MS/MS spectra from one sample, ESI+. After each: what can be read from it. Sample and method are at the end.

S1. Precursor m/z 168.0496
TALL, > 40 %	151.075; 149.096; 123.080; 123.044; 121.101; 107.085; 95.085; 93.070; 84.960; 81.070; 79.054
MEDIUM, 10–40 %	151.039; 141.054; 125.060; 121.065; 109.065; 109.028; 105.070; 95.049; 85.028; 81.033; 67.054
By mass alone: 121.065 C8H9O+, 105.070 C8H9+, 95.049 C6H7O+, 93.070 C7H9+, 81.070 C6H9+, 81.033 C5H5O+, 79.054 C6H7+, 67.054 C5H7+. RT 159 s.

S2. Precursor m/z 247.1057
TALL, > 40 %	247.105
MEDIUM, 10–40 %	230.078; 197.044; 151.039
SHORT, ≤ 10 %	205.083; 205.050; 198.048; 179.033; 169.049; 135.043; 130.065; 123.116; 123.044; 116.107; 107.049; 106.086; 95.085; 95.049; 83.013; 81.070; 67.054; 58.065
Formula candidates: C11H16N2NaO3+ 0.19. Mass differences fit NH3 to 230.078. By mass alone: 123.116 C9H15+, 123.044 C7H7O2+, 116.107 C6H14NO+, 95.049 C6H7O+, 81.070 C6H9+. RT 174 s.

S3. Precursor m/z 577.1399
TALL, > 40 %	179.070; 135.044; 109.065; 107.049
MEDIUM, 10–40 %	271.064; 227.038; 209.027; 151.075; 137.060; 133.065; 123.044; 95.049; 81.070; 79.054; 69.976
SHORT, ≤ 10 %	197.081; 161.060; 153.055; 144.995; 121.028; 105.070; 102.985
Formula candidates: C24H33O12S2+ 0.18. By mass alone: 153.055 C8H9O3+, 151.075 C9H11O2+, 137.060 C8H9O2+, 123.044 C7H7O2+, 109.065 C7H9O+, 107.049 C7H7O+, 105.070 C8H9+, 95.049 C6H7O+, 81.070 C6H9+, 79.054 C6H7+. RT 175 s.

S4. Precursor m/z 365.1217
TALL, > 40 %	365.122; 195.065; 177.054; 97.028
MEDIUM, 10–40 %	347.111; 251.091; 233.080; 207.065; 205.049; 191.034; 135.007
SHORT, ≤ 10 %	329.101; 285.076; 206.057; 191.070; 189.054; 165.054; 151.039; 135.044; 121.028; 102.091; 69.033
C18H21O8+; most likely C18H20O8 as [M+H]+. No structure assigned. Estimated probability 0.81. RT 184 s.
Assigned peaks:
m/z 365.122 C18H21O8+ precursor
m/z 347.111 C18H19O7+ (loss of H2O)
m/z 329.101 C18H17O6+ (loss of 2 H2O)
m/z 285.076 C16H13O5+ (loss of C2H8O3)
m/z 251.091 C13H15O5+
m/z 233.080 C13H13O4+
m/z 207.065 C11H11O4+
m/z 205.049 C11H9O4+
m/z 195.065 C10H11O4+
m/z 191.070 C11H11O3+
m/z 191.034 C10H7O4+
m/z 189.054 C11H9O3+
m/z 177.054 C10H9O3+
m/z 165.054 C9H9O3+
m/z 151.039 C8H7O3+
m/z 135.044 C8H7O2+
m/z 121.028 C7H5O2+
m/z 97.028 C5H5O2+
m/z 69.033 C4H5O+

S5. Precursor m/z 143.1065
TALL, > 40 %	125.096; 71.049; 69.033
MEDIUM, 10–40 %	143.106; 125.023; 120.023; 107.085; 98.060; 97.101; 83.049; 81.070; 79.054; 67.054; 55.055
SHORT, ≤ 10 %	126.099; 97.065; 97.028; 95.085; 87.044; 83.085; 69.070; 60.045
C8H15O2+; most likely C8H14O2 as [M+H]+. No structure assigned. Estimated probability 0.76. RT 187 s.
Assigned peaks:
m/z 143.106 C8H15O2+ precursor
m/z 125.096 C8H13O+ (loss of H2O)
m/z 107.085 C8H11+ (loss of 2 H2O)
m/z 97.101 C7H13+ (loss of CH2O2)
m/z 97.065 C6H9O+ (loss of C2H6O)
m/z 95.085 C7H11+ (loss of CH4O2)
m/z 87.044 C4H7O2+ (loss of C4H8)
m/z 83.085 C6H11+ (loss of C2H4O2)
m/z 83.049 C5H7O+ (loss of C3H8O)
m/z 81.070 C6H9+ (loss of C2H6O2)
m/z 79.054 C6H7+ (loss of C2H8O2)
m/z 71.049 C4H7O+ (loss of C4H8O)
m/z 69.070 C5H9+ (loss of C3H6O2)
m/z 69.033 C4H5O+ (loss of C4H10O)
m/z 67.054 C5H7+ (loss of C3H8O2)
m/z 55.055 C4H7+ (loss of C4H8O2)

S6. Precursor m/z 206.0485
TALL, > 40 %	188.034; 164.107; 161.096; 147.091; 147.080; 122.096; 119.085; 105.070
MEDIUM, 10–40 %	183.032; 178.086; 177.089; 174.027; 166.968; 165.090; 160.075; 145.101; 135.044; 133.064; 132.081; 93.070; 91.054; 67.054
By mass alone: 91.054 C7H7+, 67.054 C5H7+. RT 194 s.

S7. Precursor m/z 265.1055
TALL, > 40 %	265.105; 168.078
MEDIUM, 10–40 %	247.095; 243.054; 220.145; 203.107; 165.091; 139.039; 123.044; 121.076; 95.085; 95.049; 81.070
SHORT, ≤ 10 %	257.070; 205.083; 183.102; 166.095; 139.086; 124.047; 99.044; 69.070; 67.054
Ion formula probably C14H17O5+. A better scan would help confirm this. Estimated probability 0.73. RT 198 s.
Assigned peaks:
m/z 265.105 C14H17O5+ precursor
m/z 203.107 C13H15O2+ (loss of CH2O3)
m/z 183.102 C10H15O3+ (loss of C4H2O2)
m/z 168.078 C9H12O3+•
m/z 165.091 C10H13O2+
m/z 139.039 C7H7O3+
m/z 123.044 C7H7O2+
m/z 99.044 C5H7O2+
m/z 95.085 C7H11+
m/z 95.049 C6H7O+
m/z 81.070 C6H9+
m/z 69.070 C5H9+
m/z 67.054 C5H7+

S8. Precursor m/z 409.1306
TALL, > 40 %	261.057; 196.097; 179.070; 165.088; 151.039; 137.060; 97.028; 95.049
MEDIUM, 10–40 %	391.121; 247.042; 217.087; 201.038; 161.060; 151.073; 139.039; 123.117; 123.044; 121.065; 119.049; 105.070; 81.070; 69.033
Mass differences fit H2O to 391.121. By mass alone: 139.039 C7H7O3+, 123.117 C9H15+, 123.044 C7H7O2+, 121.065 C8H9O+, 105.070 C8H9+, 97.028 C5H5O2+, 95.049 C6H7O+, 81.070 C6H9+, 69.033 C4H5O+. RT 209 s.

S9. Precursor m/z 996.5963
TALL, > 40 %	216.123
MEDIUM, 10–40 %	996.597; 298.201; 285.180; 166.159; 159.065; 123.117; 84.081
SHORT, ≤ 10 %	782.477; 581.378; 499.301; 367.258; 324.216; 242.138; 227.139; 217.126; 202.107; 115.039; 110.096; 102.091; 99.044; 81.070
By mass alone: 166.159 C11H20N+, 159.065 C7H11O4+, 123.117 C9H15+, 115.039 C5H7O3+, 102.091 C5H12NO+, 84.081 C5H10N+, 81.070 C6H9+. RT 211 s.

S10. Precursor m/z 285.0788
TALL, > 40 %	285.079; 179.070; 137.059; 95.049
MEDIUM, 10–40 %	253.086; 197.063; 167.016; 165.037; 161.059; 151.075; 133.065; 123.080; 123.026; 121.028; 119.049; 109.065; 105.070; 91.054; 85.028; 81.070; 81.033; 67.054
Ion formula probably C13H17O5S+. Estimated probability 0.76. RT 214 s.
Assigned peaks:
m/z 285.079 C13H17O5S+ precursor
m/z 197.063 C10H13O2S+ (loss of C3H4O3)
m/z 179.070 C10H11O3+
m/z 167.016 C8H7O2S+
m/z 165.037 C9H9OS+
m/z 161.059 C10H9O2+
m/z 151.075 C9H11O2+
m/z 137.059 C8H9O2+
m/z 133.065 C9H9O+
m/z 123.080 C8H11O+
m/z 123.026 C7H7S+
m/z 121.028 C7H5O2+
m/z 119.049 C8H7O+
m/z 109.065 C7H9O+
m/z 105.070 C8H9+
m/z 95.049 C6H7O+
m/z 91.054 C7H7+
m/z 85.028 C4H5O2+
m/z 81.070 C6H9+
m/z 81.033 C5H5O+
m/z 67.054 C5H7+

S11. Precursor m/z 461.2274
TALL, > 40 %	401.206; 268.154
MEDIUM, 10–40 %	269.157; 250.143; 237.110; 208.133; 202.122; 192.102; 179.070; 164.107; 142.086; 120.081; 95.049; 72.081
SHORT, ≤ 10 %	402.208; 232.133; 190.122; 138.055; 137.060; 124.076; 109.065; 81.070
Ion formula probably C24H33N2O7+. Estimated probability 0.61. RT 221 s.
Assigned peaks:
m/z 401.206 C22H29N2O5+ (loss of C2H4O2)
m/z 268.154 C14H22NO4+
m/z 250.143 C14H20NO3+
m/z 232.133 C14H18NO2+
m/z 208.133 C12H18NO2+
m/z 202.122 C13H16NO+
m/z 192.102 C11H14NO2+
m/z 190.122 C12H16NO+
m/z 179.070 C10H11O3+
m/z 164.107 C10H14NO+
m/z 142.086 C7H12NO2+
m/z 138.055 C7H8NO2+
m/z 137.060 C8H9O2+
m/z 124.076 C7H10NO+
m/z 120.081 C8H10N+
m/z 109.065 C7H9O+
m/z 95.049 C6H7O+
m/z 81.070 C6H9+
m/z 72.081 C4H10N+

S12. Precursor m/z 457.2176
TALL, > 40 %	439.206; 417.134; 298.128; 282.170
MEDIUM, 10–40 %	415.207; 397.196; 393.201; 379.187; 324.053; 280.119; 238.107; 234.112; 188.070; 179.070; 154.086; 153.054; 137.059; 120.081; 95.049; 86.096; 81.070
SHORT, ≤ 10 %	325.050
C21H33N2O9+; most likely C21H32N2O9 as [M+H]+. No structure assigned. Likely class: Carboxylic acids and derivatives. Estimated probability 0.90. RT 222 s.
Assigned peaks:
m/z 439.206 C21H31N2O8+ (loss of H2O)
m/z 415.207 C19H31N2O8+ (loss of C2H2O)
m/z 397.196 C19H29N2O7+ (loss of C2H4O2)
m/z 393.201 C20H29N2O6+ (loss of CH2O2 + H2O)
m/z 379.187 C19H27N2O6+ (loss of C2H6O3)
m/z 298.128 C14H20NO6+
m/z 282.170 C15H24NO4+
m/z 238.107 C12H16NO4+
m/z 234.112 C13H16NO3+
m/z 188.070 C11H10NO2+
m/z 179.070 C10H11O3+
m/z 154.086 C8H12NO2+
m/z 153.054 C8H9O3+
m/z 137.059 C8H9O2+
m/z 120.081 C8H10N+
m/z 95.049 C6H7O+
m/z 86.096 C5H12N+
m/z 81.070 C6H9+

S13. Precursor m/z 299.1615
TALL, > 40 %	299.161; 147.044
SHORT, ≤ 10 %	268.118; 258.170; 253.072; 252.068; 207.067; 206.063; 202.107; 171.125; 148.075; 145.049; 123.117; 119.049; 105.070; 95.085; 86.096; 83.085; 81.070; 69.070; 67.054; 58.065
C17H24NaO3+; most likely C17H24O3 as [M+Na]+. No structure assigned. Estimated probability 0.84. RT 232 s.
Structure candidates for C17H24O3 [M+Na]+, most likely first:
octyl (E)-3-(4-hydroxyphenyl)prop-2-enoate, CCCCCCCCOC(=O)C=Cc1ccc(O)cc1 0.15
3-(4-octoxyphenyl)prop-2-enoic acid, CCCCCCCCOc1ccc(C=CC(=O)O)cc1 0.05
other 0.80
Assigned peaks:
m/z 299.161 C17H24NaO3+ precursor
m/z 147.044 C9H7O2+
m/z 123.117 C9H15+
m/z 119.049 C8H7O+
m/z 81.070 C6H9+

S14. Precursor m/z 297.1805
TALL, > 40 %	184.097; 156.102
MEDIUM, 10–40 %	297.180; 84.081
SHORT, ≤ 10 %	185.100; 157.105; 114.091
Ion formula probably C15H25N2O4+. A better scan would help confirm this. Estimated probability 0.77. RT 236 s.
Assigned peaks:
m/z 297.180 C15H25N2O4+ precursor
m/z 184.097 C9H14NO3+
m/z 156.102 C8H14NO2+
m/z 84.081 C5H10N+

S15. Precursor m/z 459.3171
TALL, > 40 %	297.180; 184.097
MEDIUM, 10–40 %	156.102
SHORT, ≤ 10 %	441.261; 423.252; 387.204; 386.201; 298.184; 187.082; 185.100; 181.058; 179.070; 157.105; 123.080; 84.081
Formula candidates: C22H43N4O6+ 0.27. By mass alone: 156.102 C8H14NO2+, 84.081 C5H10N+. RT 236 s.

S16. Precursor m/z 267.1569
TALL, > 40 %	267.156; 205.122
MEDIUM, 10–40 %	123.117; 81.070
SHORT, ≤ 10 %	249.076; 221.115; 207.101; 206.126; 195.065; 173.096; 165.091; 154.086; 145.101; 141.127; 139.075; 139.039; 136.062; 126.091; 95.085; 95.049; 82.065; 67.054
Ion formula probably C13H24NaO4+. This ion alone may not settle the call. RT 239 s.

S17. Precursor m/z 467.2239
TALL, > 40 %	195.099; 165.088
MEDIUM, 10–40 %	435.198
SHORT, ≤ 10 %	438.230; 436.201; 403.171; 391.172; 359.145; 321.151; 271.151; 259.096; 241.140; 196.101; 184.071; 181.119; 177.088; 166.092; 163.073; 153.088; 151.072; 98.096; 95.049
C22H36NaO9+; most likely C22H36O9 as [M+Na]+. No structure assigned. A better scan would help confirm this. Estimated probability 0.74. RT 254 s.
Assigned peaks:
m/z 435.198 C21H32NaO8+ (loss of CH4O)
m/z 241.140 C11H22NaO4+
m/z 195.099 C9H16NaO3+
m/z 177.088 C9H14NaO2+
m/z 165.088 C8H14NaO2+

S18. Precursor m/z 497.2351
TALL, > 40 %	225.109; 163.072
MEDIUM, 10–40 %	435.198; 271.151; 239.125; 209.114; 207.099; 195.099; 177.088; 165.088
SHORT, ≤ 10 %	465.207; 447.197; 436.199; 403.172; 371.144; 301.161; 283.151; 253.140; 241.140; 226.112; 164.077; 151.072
Formula candidates: C23H38NaO10+ 0.31. RT 256 s.

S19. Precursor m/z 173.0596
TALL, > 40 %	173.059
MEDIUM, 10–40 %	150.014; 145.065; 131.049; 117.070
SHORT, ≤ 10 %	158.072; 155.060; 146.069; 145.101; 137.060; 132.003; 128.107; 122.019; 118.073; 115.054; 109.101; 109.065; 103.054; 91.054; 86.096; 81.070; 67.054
Mass differences fit CO to 145.065, C2H2O to 131.049. By mass alone: 117.070 C9H9+, 115.054 C9H7+, 109.065 C7H9O+, 103.054 C8H7+, 67.054 C5H7+. RT 258 s.

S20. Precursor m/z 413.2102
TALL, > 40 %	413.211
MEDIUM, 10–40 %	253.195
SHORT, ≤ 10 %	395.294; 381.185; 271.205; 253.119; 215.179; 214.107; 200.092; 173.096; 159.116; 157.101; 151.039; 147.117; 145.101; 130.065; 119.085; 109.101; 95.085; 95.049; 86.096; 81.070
Composition C15H30N6NaO6+; not identified further. Likely class: Organonitrogen compounds. This ion alone may not settle the call. Estimated probability 0.94. RT 272 s.
Assigned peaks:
m/z 413.211 C15H30N6NaO6+ precursor
m/z 381.185 C14H26N6NaO5+ (loss of CH4O)
m/z 253.119 C12H17N2O4+
m/z 200.092 C9H14NO4+
m/z 151.039 C8H7O3+
m/z 147.117 C11H15+
m/z 145.101 C11H13+
m/z 130.065 C9H8N+
m/z 119.085 C9H11+
m/z 109.101 C8H13+
m/z 95.085 C7H11+
m/z 95.049 C6H7O+
m/z 86.096 C5H12N+
m/z 81.070 C6H9+

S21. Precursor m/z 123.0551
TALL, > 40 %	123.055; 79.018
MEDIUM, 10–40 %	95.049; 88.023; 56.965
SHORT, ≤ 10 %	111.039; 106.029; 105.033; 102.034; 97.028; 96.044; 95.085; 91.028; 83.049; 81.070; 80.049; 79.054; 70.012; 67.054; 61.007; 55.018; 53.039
C6H7N2O+; most likely C6H6N2O as [M+H]+. No structure assigned. RT 275 s.

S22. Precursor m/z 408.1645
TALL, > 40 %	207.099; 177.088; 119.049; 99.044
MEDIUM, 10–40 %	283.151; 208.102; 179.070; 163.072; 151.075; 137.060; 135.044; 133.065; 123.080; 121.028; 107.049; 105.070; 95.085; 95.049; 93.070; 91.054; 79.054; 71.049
C20H26NO8+; most likely C20H22O8 as [M+NH4]+. No structure assigned. Estimated probability 0.93. RT 280 s.
Assigned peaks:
m/z 179.070 C10H11O3+
m/z 151.075 C9H11O2+
m/z 137.060 C8H9O2+
m/z 135.044 C8H7O2+
m/z 133.065 C9H9O+
m/z 123.080 C8H11O+
m/z 121.028 C7H5O2+
m/z 119.049 C8H7O+
m/z 107.049 C7H7O+
m/z 105.070 C8H9+
m/z 99.044 C5H7O2+
m/z 95.085 C7H11+
m/z 95.049 C6H7O+
m/z 93.070 C7H9+
m/z 91.054 C7H7+
m/z 79.054 C6H7+
m/z 71.049 C4H7O+

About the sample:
Sample origin: Alternaria
Mass spectrometer: Q Exactive
Method: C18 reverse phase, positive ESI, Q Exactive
Extract: ethyl acetate
Material: fungal culture extract
Time: 3 weeks
Project: Chemical and Genetic Fungal Diversity
MassIVE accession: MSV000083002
